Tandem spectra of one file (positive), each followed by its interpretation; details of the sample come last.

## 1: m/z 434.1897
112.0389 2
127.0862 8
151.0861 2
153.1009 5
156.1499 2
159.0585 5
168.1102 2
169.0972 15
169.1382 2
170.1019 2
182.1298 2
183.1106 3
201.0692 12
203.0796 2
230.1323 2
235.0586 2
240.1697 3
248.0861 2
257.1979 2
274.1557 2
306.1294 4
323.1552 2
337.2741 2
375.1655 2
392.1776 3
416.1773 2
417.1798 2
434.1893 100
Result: Precursor loses H2O to 416.1773, C2H2O to 392.1776. Small ions: 112.0389 C5H6NO2+. Eluted at 33 s.

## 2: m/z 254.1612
98.0587 9
110.0709 3
112.0834 3
120.0789 5
125.0704 14 C6H9N2O+
136.0744 4
137.0470 4
148.1134 3
150.0886 3
165.0547 7
167.1178 26 C9H15N2O+ (C2H5N3O lost)
182.0814 4
194.1291 10 C10H16N3O+ (CH4N2O lost)
195.1137 96 C10H15N2O2+ (CH5N3 lost)
196.1177 10
197.1109 3
212.1050 4
237.1317 9
238.1387 3
254.1606 100 precursor
Result: [M+H]+ of C11H19N5O2; a weak lead is Verpacamide A, NC(N)=NCCCC1NC(=O)C2CCCN2C1=O or something close to it. Estimated probability 0.57. Eluted at 33 s.
Candidates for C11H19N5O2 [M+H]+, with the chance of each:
0.57 Verpacamide A, NC(N)=NCCCC1NC(=O)C2CCCN2C1=O
0.43 something else

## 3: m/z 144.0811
90.0452 3
103.0544 8 C8H7+ (C2H3N lost)
104.0481 2
115.0540 29 C9H7+ (CH3N lost)
116.0568 5
117.0586 13
118.0621 5
121.9641 3
127.0533 4 C10H7+ (NH3 lost)
128.0536 3
129.0600 3
141.0542 2
141.0770 3
142.0643 9
144.0803 100 precursor
Result: Ion formula C10H10N+; adduct and structure open. Likely class: Indoles and derivatives. A better scan would help confirm this. Estimated probability 0.94. Eluted at 81 s.

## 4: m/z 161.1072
103.0544 2
115.0545 13 C9H7+ (CH6N2 lost)
116.0595 4
117.0675 9
127.0547 6
132.0805 2
142.0650 3
143.0728 29 C10H9N+•
144.0809 100 C10H10N+ (NH3 lost)
145.0833 11
146.0872 2
155.0606 4
Result: Likely Tryptamine, NCCc1c[nH]c2ccccc12 (C10H12N2, [M+H]+). Likely class: Indoles and derivatives. Estimated probability 0.83. Eluted at 82 s.
Candidates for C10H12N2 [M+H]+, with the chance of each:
0.83 Tryptamine, NCCc1c[nH]c2ccccc12
0.17 something else

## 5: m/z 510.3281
116.0682 7
165.0678 4
171.1483 17 C9H19N2O+
187.1083 7 C8H15N2O3+
199.1440 16 C10H19N2O2+
213.1233 100 C10H17N2O3+
214.1270 12
226.1202 4
298.2092 5 C10H28N5O5+
312.1898 15 C15H26N3O4+
315.1525 4
335.2601 6
395.2727 4
492.1819 6
508.2569 6
510.3309 20 precursor
Result: [M+H]+ of C25H43N5O6; probably CC(C)C(N)C(=O)NC(C(=O)NC(C(=O)N1CCCC1C(=O)N1CCCC1C(=O)O)C(C)C)C(C)C or a near isomer. Likely class: Polypeptides. Estimated probability 0.76. Eluted at 194 s.
Candidates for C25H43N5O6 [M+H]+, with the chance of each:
0.76 CC(C)C(N)C(=O)NC(C(=O)NC(C(=O)N1CCCC1C(=O)N1CCCC1C(=O)O)C(C)C)C(C)C
0.24 something else

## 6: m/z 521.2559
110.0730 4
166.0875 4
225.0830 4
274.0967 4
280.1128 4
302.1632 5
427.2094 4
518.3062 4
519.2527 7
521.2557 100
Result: Tentative composition C22H42NaO12+. This ion alone may not settle the call. Eluted at 207 s.

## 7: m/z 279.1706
103.0543 17 C8H7+
104.0575 4
120.0806 100 C8H10N+
121.0836 15
132.1021 7 C6H14NO2+
157.1074 3
166.0856 5 C9H12NO2+
219.1315 3
233.1641 8 C14H21N2O+ (CH2O2 lost)
279.1696 25 precursor
Result: [M+H]+ of C15H22N2O3; a weak lead is 2-[[(2S)-2-amino-3-phenylpropanoyl]amino]hexanoic acid, CCCCC(NC(=O)C(N)Cc1ccccc1)C(=O)O or something close to it. Estimated probability 0.52. Eluted at 210 s.

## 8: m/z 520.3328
129.1019 10
133.0871 17
134.0971 5
159.0887 7
177.1126 20 C8H17O4+
201.1219 5
221.1387 10 C10H21O5+
226.0999 10
236.0956 8
241.1297 6
253.1630 6 C11H25O6+
266.0944 8
269.1141 5
270.1496 6 C17H20NO2+
271.0771 18
309.1897 9
485.2791 8
503.3050 100 C22H47O12+ (NH3 lost)
504.3082 29
505.3057 9
520.3337 52 precursor
Result: Tentative composition C22H50NO12+. This ion alone may not settle the call. Estimated probability 0.87. Eluted at 212 s.

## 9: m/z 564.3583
120.0801 10
133.0859 21 C6H13O3+ (*CCOCCOCCO)
143.1187 9
150.1063 10
177.1111 22 C8H17O4+ (*CCOCCOCCOCCO)
187.1122 11 C13H15O+
191.1173 7
221.1375 22 C10H21O5+ (*CCOCCOCCOCCOCCO)
229.1598 7 C16H21O+
239.1199 11
245.1279 8
265.1628 8 C12H25O6+ (*CCOCCOCCOCCOCCOCCO)
309.1922 10 C14H29O7+ (*CCOCCOCCOCCOCCOCCOCCO)
353.2150 7
371.2258 6 C16H35O9+ (*OCCOCCOCCOCCOCCOCCOCCOCCO)
392.7376 12
397.2360 7
442.2724 8
459.2755 7
503.2995 7
504.2971 9
529.1438 7
547.3331 100 C24H51O13+ (NH3 lost)
547.4426 6
548.3347 43
549.3378 7
562.2867 6
564.3602 96 precursor
Result: Likely dodecaethylene glycol, OCCOCCOCCOCCOCCOCCOCCOCCOCCOCCOCCOCCO (C24H50O13, [M+NH4]+). Estimated probability 0.77. Eluted at 217 s.
Candidates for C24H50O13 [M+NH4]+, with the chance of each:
0.77 dodecaethylene glycol, OCCOCCOCCOCCOCCOCCOCCOCCOCCOCCOCCOCCO
0.23 something else

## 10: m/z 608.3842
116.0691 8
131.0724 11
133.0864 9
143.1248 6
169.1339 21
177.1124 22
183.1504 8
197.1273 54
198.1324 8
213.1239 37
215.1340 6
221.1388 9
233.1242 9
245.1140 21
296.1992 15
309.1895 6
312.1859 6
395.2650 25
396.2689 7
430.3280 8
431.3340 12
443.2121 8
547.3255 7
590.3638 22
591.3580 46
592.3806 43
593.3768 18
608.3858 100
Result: Tentative composition C26H58NO14+. A better scan would help confirm this. Eluted at 220 s.

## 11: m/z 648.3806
111.0425 6
133.0866 25 C6H13O3+
155.0758 8
177.1138 10
182.0830 10
240.1440 6 C9H22NO6+
245.1287 5
287.1423 6 C21H19O+
291.0956 6
349.1807 8 C23H25O3+
437.2358 13
631.3529 100 C28H55O15+ (NH3 lost)
632.3564 44
633.3607 16
646.2845 7
648.3788 84 precursor
Result: Likely formula C28H54O15 ([M+NH4]+, ion C28H58NO15+). A better scan would help confirm this. Estimated probability 0.87. Eluted at 221 s.
Candidates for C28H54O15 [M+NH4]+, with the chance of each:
0.07 OCCOCCOCCOCCOCCOCCOC1COC2C(OCCOCCOCCOCCOCCO)COC12 (in silico)
0.04 O=C(O)CCCCC(=O)OCCOCCOCCOCCOCCOCCOCCOCCOCCOCCOCCO
0.89 something else

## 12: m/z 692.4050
99.0441 5 C5H7O2+
120.0805 4
133.0856 13 C6H13O3+
137.0622 5
155.0687 6
160.0929 4
177.1119 13 C8H17O4+
213.1243 11
272.1678 7
298.2158 4 C20H28NO+
305.1571 4
347.1160 4
366.1482 7
393.2125 4
437.2434 5
675.3763 54 C30H59O16+ (NH3 lost)
676.3854 17
677.3905 4
689.3630 7
690.2622 7
690.3632 5
692.4039 100 precursor
Result: Likely formula C30H58O16 ([M+NH4]+, ion C30H62NO16+). A better scan would help confirm this. Estimated probability 0.86. Eluted at 223 s.
Candidates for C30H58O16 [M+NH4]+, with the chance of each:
0.07 OCCOCCOCCOCCOCCOCCOC1COC2C(OCCOCCOCCOCCOCCOCCO)COC12 (in silico)
0.03 O=C(O)CCCCC(=O)OCCOCCOCCOCCOCCOCCOCCOCCOCCOCCOCCOCCO
0.03 O=C(CCCCC(=O)OCCOCCOCCOCCOCCOCCO)OCCOCCOCCOCCOCCOCCO (in silico)
0.87 something else

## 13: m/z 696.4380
131.0713 7
133.0864 35 C6H13O3+
134.0892 5
151.0340 3
177.1132 16
183.1477 3
221.1425 6
265.1727 5
309.1887 4 C14H29O7+
353.2209 3
397.2393 3
441.2734 5
485.2990 3
635.3810 3 C28H59O15+ (C2H7NO lost)
679.4095 35 C30H63O16+ (NH3 lost)
680.4157 10
693.3416 3
693.4063 3
696.4360 100 precursor
Result: [M+NH4]+ of C30H62O16; a weak lead is HO-PEG15-OH, OCCOCCOCCOCCOCCOCCOCCOCCOCCOCCOCCOCCOCCOCCOCCO or something close to it. A better scan would help confirm this. Estimated probability 0.68. Eluted at 228 s.
Candidates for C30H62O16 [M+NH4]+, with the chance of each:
0.28 HO-PEG15-OH, OCCOCCOCCOCCOCCOCCOCCOCCOCCOCCOCCOCCOCCOCCOCCO
0.72 something else

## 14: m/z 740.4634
131.0698 5 C6H11O3+
133.0860 22 C6H13O3+
175.0974 3 C8H15O4+
177.1116 15 C8H17O4+
199.1072 3
211.1428 5
215.1419 3 C15H19O+
244.1310 3
265.1728 5
353.2214 5 C19H31NO5+•
396.2288 3 C25H32O4+•
508.1960 5
540.2823 5
723.4341 26 C32H67O17+ (NH3 lost)
724.4403 14
738.3735 5
740.4633 100 precursor
Result: Tentatively HO-PEG16-OH, OCCOCCOCCOCCOCCOCCOCCOCCOCCOCCOCCOCCOCCOCCOCCOCCO (C32H66O17, [M+NH4]+). Estimated probability 0.51. Eluted at 229 s.
Candidates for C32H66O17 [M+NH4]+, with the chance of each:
0.51 HO-PEG16-OH, OCCOCCOCCOCCOCCOCCOCCOCCOCCOCCOCCOCCOCCOCCOCCOCCO
0.49 something else

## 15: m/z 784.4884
117.0909 2 C6H13O2+
133.0859 15 C6H13O3+
134.0893 2
175.0975 3 C8H15O4+
177.1115 5 C8H17O4+
178.1099 3
185.0886 2
185.1679 1
213.0882 3
213.1583 2
221.1384 3 C10H21O5+
223.1590 1
245.1328 2 C19H17+
284.1394 2 C18H20O3+•
309.1877 2
342.1277 3
459.2011 5
460.2024 2
485.2811 2
767.4642 14 C34H71O18+ (NH3 lost)
768.4688 8
770.4589 2
784.4884 100 precursor
Result: Likely formula C34H70O18 ([M+NH4]+, ion C34H74NO18+). Estimated probability 0.88. Eluted at 232 s.
Candidates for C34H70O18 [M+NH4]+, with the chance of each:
0.30 HO-PEG17-OH, OCCOCCOCCOCCOCCOCCOCCOCCOCCOCCOCCOCCOCCOCCOCCOCCOCCO
0.70 something else

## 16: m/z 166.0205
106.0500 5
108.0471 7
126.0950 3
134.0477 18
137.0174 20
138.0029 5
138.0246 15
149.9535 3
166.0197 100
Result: Precursor loses CO to 138.0246. Eluted at 238 s.

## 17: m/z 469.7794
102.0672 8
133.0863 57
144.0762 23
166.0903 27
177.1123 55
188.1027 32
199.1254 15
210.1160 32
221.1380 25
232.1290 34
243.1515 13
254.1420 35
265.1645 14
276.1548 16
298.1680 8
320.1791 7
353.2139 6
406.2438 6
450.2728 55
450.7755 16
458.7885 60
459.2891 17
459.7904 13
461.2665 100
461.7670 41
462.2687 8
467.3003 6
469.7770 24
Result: Small ions: 144.0762 C5H10N3O2+, 133.0863 C6H13O3+. Commonly read as 133.0863 (polyethylene glycol unit), though other structures fit. Eluted at 239 s.

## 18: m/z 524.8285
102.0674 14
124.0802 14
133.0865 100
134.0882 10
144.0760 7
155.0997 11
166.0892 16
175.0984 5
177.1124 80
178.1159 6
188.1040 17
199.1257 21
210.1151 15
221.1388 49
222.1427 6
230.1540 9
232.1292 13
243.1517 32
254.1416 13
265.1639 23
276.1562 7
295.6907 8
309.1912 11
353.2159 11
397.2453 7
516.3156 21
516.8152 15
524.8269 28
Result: Small ions: 144.0760 C5H10N3O2+, 133.0865 C6H13O3+. Commonly read as 133.0865 (polyethylene glycol unit), though other structures fit. Eluted at 245 s.

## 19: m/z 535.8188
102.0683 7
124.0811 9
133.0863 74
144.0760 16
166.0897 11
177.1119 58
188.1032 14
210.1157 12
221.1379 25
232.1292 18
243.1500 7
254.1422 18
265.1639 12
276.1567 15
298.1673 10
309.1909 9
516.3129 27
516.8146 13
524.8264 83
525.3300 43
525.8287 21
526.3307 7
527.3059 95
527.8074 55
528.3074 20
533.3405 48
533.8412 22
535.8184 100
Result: Small ions: 144.0760 C5H10N3O2+, 133.0863 C6H13O3+. Commonly read as 133.0863 (polyethylene glycol unit), though other structures fit. Eluted at 245 s.

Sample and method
Species: Homo sapiens
Mass spectrometer: maXis
Study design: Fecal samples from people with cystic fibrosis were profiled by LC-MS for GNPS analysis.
Clinical group: cystic fibrosis
Material: feces
Study: CF Fecal study
